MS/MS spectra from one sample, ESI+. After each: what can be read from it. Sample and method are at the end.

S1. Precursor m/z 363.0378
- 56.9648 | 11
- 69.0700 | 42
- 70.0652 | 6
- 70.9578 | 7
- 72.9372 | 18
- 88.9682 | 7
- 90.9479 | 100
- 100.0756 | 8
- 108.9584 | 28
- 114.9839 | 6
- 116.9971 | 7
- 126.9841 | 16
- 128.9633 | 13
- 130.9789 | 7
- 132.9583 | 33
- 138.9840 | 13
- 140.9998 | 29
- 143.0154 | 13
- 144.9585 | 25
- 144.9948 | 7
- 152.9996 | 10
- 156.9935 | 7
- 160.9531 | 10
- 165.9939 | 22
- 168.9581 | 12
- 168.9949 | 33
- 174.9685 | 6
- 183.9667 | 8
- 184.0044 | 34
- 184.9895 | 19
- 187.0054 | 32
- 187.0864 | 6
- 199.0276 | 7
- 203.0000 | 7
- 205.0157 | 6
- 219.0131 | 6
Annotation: Mass differences fit C6H8O6 to 187.0054. Low-mass fragments fit 100.0756 C5H10NO+, 70.0652 C4H8N+, 69.0700 C5H9+. Energy setting: 60.

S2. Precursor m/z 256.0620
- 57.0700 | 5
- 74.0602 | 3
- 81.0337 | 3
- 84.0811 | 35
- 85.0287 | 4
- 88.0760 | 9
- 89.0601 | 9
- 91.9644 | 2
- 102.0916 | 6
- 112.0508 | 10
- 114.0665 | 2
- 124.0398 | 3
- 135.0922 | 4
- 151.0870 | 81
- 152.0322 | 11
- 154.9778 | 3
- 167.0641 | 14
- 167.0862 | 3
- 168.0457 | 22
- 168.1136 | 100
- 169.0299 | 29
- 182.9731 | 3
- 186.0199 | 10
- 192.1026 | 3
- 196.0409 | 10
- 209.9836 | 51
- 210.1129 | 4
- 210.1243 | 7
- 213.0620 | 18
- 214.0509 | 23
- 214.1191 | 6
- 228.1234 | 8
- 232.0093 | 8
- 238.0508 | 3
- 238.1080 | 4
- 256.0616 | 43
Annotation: Mass differences fit C2H2O to 214.0509. Low-mass fragments fit 102.0916 C5H12NO+, 89.0601 C4H9O2+, 88.0760 C4H10NO+. Energy setting: 30.

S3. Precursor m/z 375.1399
- 61.0393 | 100
- 121.0645 | 4
- 181.0718 | 5 C6H13O6+
- 182.0810 | 4 C9H12NO3+
- 217.0817 | 5 C8H13N2O5+
- 245.0766 | 7 C9H13N2O6+
- 252.0177 | 2
- 255.0020 | 2
- 294.9173 | 4
Annotation: [M+NH4]+ of C15H19NO9; a weak lead is COc1cc(NC(C)=O)ccc1OC1OC(C(=O)O)C(O)C(O)C1O or something close to it. Class: Organooxygen compounds. This scan alone may not settle the call. Confidence 0.57. Energy setting: 20.
Possible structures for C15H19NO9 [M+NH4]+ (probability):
- COc1cc(NC(C)=O)ccc1OC1OC(C(=O)O)C(O)C(O)C1O, p=57%
- COc1ccc(NC(C)=O)cc1OC1OC(C(=O)O)C(O)C(O)C1O (in silico), p=5%
- other, p=38%

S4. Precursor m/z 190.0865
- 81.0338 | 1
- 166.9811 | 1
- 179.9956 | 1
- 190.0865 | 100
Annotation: Ion formula probably C11H12NO2+. Energy setting: 10.

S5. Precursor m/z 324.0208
- 56.0495 | 4
- 56.9648 | 6
- 65.0388 | 20 C5H5+
- 67.0542 | 3
- 70.0653 | 17 C4H8N+
- 74.0059 | 5 C2H4NS+
- 81.0337 | 10 C5H5O+
- 84.0446 | 11 C4H6NO+
- 85.0106 | 8 C4H5S+
- 88.0394 | 7 C3H6NO2+
- 90.9476 | 3
- 93.0337 | 21 C6H5O+
- 94.0415 | 4
- 97.0108 | 10 C5H5S+
- 99.0264 | 5 C5H7S+
- 107.0855 | 4
- 109.0108 | 65 C6H5S+
- 109.0286 | 100 C6H5O2+
- 111.0443 | 36 C6H7O2+
- 113.0058 | 20 C5H5OS+
- 113.0586 | 9
- 114.0663 | 17
- 121.0109 | 4
- 125.0058 | 12 C6H5OS+
- 127.0213 | 26 C6H7OS+
- 130.0177 | 7
- 137.0058 | 16 C7H5OS+
- 141.0006 | 79 C6H5O2S+
- 149.0058 | 44 C8H5OS+
- 151.0393 | 5 C8H7O3+
- 153.0007 | 14 C7H5O2S+
- 154.0085 | 89 C7H6O2S+•
- 155.0163 | 74 C7H7O2S+
- 166.9791 | 6
- 192.9949 | 5 C9H5O3S+
- 206.0108 | 3
Annotation: C10H14NO7S2+; most likely C10H13NO7S2 as [M+H]+. No structure assigned. This scan alone may not settle the call. Confidence 0.93. Energy setting: 50.

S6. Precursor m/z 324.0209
- 53.0386 | 10 C4H5+
- 55.0179 | 5 C3H3O+
- 55.9344 | 6
- 56.0495 | 6 C3H6N+
- 56.9650 | 38
- 65.0387 | 77 C5H5+
- 67.0542 | 6 C5H7+
- 70.0653 | 21 C4H8N+
- 72.9371 | 9
- 79.0543 | 5 C6H7+
- 81.0337 | 100 C5H5O+
- 84.0444 | 8 C4H6NO+
- 85.0109 | 31 C4H5S+
- 90.9476 | 8
- 91.0541 | 12 C7H7+
- 93.0334 | 7 C6H5O+
- 94.0412 | 9
- 95.0491 | 9 C6H7O+
- 96.0030 | 36 C5H4S+•
- 97.0108 | 42 C5H5S+
- 98.0349 | 10
- 103.0541 | 5 C8H7+
- 107.0127 | 9
- 109.0108 | 49 C6H5S+
- 109.0285 | 63 C6H5O2+
- 111.0442 | 16 C6H7O2+
- 113.0055 | 13 C5H5OS+
- 114.0661 | 6
- 121.0108 | 39 C7H5S+
- 122.9899 | 5
- 123.9976 | 7
- 137.0054 | 6 C7H5OS+
- 141.0003 | 8 C6H5O2S+
- 149.0055 | 11 C8H5OS+
- 153.0007 | 84 C7H5O2S+
- 154.0085 | 37 C7H6O2S+•
Annotation: C10H14NO7S2+; most likely C10H13NO7S2 as [M+H]+. No structure assigned. This scan alone may not settle the call. Confidence 0.93. Energy setting: 80.

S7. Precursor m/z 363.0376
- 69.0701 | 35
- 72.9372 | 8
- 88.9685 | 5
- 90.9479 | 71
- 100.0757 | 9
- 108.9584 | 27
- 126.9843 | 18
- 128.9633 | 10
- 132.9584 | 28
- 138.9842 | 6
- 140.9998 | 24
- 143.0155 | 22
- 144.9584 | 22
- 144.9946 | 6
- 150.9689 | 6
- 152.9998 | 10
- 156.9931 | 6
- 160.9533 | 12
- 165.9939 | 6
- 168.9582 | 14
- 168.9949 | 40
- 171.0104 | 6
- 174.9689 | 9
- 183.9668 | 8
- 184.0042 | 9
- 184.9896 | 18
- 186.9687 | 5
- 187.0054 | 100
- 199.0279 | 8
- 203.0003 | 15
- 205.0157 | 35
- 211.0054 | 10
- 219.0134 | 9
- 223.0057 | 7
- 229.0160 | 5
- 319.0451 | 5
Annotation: Mass differences fit C6H8O6 to 187.0054. Low-mass fragments fit 100.0757 C5H10NO+, 69.0701 C5H9+. Energy setting: 50.

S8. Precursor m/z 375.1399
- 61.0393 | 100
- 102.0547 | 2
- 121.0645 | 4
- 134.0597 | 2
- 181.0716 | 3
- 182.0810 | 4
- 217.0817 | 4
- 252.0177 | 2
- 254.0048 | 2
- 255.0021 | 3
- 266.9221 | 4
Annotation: [M+NH4]+ of C15H19NO9; a weak lead is COc1cc(NC(C)=O)ccc1OC1OC(C(=O)O)C(O)C(O)C1O or something close to it. Class: Organooxygen compounds. This scan alone may not settle the call. Confidence 0.57. Energy setting: 30.
Possible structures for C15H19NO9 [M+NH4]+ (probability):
- COc1cc(NC(C)=O)ccc1OC1OC(C(=O)O)C(O)C(O)C1O, p=57%
- COc1ccc(NC(C)=O)cc1OC1OC(C(=O)O)C(O)C(O)C1O (in silico), p=5%
- other, p=38%

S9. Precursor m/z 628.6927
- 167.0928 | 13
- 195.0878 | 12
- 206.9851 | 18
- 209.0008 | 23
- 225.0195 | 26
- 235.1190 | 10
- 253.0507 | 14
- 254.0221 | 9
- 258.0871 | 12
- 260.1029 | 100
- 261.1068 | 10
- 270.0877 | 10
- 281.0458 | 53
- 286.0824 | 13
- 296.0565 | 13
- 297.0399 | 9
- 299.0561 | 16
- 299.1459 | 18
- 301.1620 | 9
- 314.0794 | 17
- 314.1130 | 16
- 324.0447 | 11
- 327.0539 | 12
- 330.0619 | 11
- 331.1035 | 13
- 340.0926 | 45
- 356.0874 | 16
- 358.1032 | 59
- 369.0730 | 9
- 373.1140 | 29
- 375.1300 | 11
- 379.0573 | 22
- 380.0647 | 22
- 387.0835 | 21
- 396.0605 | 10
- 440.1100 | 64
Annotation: Low-mass fragments fit 167.0928 C7H11N4O+. Energy setting: 50.

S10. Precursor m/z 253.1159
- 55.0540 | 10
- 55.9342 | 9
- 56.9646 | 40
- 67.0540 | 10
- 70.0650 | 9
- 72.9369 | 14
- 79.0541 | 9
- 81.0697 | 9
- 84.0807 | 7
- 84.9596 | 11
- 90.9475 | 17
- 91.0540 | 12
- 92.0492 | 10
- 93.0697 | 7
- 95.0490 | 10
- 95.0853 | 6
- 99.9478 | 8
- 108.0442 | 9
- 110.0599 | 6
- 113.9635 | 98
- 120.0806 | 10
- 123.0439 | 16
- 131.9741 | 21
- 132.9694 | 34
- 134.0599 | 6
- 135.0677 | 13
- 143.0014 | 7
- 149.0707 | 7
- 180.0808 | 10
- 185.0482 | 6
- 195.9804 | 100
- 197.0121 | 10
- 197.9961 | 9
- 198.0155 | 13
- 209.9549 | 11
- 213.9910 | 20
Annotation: Ion formula probably C10H18N2NaO4+. This scan alone may not settle the call. Some main peaks are unassigned, so the spectrum may be mixed. Energy setting: 50.

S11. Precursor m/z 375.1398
- 56.9644 | 3
- 61.0393 | 100
- 70.0647 | 2
- 84.0441 | 8 C4H6NO+
- 85.0280 | 3
- 86.0960 | 5 C5H12N+
- 102.0546 | 5 C4H8NO2+
- 108.0440 | 10 C6H6NO+
- 121.0281 | 6 C7H5O2+
- 121.0646 | 4 C8H9O+
- 124.0502 | 3
- 134.0597 | 8 C8H8NO+
- 181.0718 | 5 C6H13O6+
- 181.0856 | 3
- 182.0809 | 5 C9H12NO3+
- 197.0120 | 2
- 198.8959 | 2
- 200.0704 | 3
- 208.0279 | 2
- 226.0389 | 3
- 253.0019 | 4
- 254.0039 | 3
- 255.0020 | 5
- 255.0396 | 2
Annotation: [M+NH4]+ of C15H19NO9; a weak lead is COc1cc(NC(C)=O)ccc1OC1OC(C(=O)O)C(O)C(O)C1O or something close to it. Class: Organooxygen compounds. This scan alone may not settle the call. Confidence 0.57. Energy setting: 50.
Possible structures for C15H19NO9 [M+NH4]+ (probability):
- COc1cc(NC(C)=O)ccc1OC1OC(C(=O)O)C(O)C(O)C1O, p=57%
- COc1ccc(NC(C)=O)cc1OC1OC(C(=O)O)C(O)C(O)C1O (in silico), p=5%
- other, p=38%

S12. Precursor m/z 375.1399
- 61.0393 | 100
- 121.0280 | 3
- 121.0645 | 4
- 134.0596 | 3
- 181.0717 | 8 C6H13O6+
- 182.0809 | 12 C9H12NO3+
- 199.0942 | 2
- 217.0816 | 8 C8H13N2O5+
- 245.0764 | 4
- 252.0177 | 4
- 253.0018 | 2
- 254.0047 | 3
- 255.0021 | 3
- 266.9223 | 3
- 270.0282 | 2
- 294.9171 | 4
Annotation: [M+NH4]+ of C15H19NO9; a weak lead is COc1cc(NC(C)=O)ccc1OC1OC(C(=O)O)C(O)C(O)C1O or something close to it. This scan alone may not settle the call. Confidence 0.57. Energy setting: 25.
Possible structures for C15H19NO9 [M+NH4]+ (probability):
- COc1cc(NC(C)=O)ccc1OC1OC(C(=O)O)C(O)C(O)C1O, p=57%
- COc1ccc(NC(C)=O)cc1OC1OC(C(=O)O)C(O)C(O)C1O (in silico), p=5%
- other, p=38%

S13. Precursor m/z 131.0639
- 56.0497 | 21 C3H6N+ loss of C2H5NS
- 56.9649 | 1
- 60.0637 | 1
- 61.0107 | 1
- 61.0398 | 2
- 68.0076 | 1
- 71.9295 | 1
- 72.0444 | 1
- 72.9371 | 1
- 73.0109 | 2 C3H5S+ loss of C2H6N2
- 77.0130 | 1
- 84.0444 | 1
- 85.0480 | 2
- 85.0841 | 1
- 88.0218 | 6 C3H6NS+ loss of C2H5N
- 89.0187 | 2
- 89.9401 | 1
- 90.0374 | 10 C3H8NS+ loss of C2H3N
- 90.9479 | 1
- 91.0544 | 3
- 97.0760 | 1
- 98.0239 | 4
- 98.9868 | 1
- 100.0218 | 6 C4H6NS+ loss of CH5N
- 103.0327 | 2 C3H7N2S+ loss of C2H4
- 103.0544 | 3
- 104.0495 | 1
- 107.9507 | 6
- 108.0388 | 1
- 114.0916 | 2
- 116.0620 | 1
- 116.9972 | 2
- 121.0276 | 1
- 125.9611 | 2
- 129.0697 | 1
- 131.0641 | 100 C5H11N2S+ (precursor)
Annotation: Ion formula probably C5H11N2S+. Confidence 0.86. Energy setting: 20.

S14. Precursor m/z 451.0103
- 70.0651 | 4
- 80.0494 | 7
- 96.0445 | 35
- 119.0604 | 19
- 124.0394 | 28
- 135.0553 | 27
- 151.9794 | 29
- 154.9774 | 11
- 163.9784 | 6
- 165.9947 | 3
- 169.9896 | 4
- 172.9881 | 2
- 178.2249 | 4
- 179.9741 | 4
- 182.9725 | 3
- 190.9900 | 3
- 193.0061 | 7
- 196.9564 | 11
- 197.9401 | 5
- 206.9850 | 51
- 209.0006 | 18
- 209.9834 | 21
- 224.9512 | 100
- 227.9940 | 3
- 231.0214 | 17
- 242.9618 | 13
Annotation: Likely iron adduct ion: FeC13H19N2O10S+. Confidence 0.53. Energy setting: 60.

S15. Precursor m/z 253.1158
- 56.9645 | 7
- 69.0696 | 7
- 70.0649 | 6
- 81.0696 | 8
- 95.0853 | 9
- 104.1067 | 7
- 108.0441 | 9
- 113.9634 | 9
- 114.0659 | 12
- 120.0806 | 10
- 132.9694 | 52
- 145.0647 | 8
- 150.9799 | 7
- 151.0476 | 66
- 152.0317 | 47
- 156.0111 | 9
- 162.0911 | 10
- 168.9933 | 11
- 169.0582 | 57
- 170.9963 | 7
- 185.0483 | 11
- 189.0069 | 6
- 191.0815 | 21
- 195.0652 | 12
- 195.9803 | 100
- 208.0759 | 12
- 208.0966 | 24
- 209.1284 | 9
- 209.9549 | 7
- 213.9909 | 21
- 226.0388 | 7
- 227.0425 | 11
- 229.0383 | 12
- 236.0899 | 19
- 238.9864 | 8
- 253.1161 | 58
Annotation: Ion formula probably C10H18N2NaO4+. This scan alone may not settle the call. Energy setting: 30.

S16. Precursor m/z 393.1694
- 85.0286 | 1 C4H5O2+
- 171.0654 | 4 C8H11O4+
- 264.1265 | 1 C11H22NO4S+
- 313.0961 | 1
- 347.0653 | 1
- 393.1695 | 100 C16H29N2O7S+ (precursor)
Annotation: C16H29N2O7S+; most likely C16H28N2O7S as [M+H]+. No structure assigned. Class: Carboxylic acids and derivatives. This scan alone may not settle the call. Confidence 0.79. Energy setting: 15.
Possible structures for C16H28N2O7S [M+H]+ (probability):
- CC(=O)NC(CSC(C)CC(=O)OC(CC(=O)[O-])C[N+](C)(C)C)C(=O)O (in silico), p=11%
- CC(=O)NC(CSCC(C)C(=O)OC(CC(=O)[O-])C[N+](C)(C)C)C(=O)O (in silico), p=3%
- other, p=86%

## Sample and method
Organism listed for the study: Homo sapiens
Dataset: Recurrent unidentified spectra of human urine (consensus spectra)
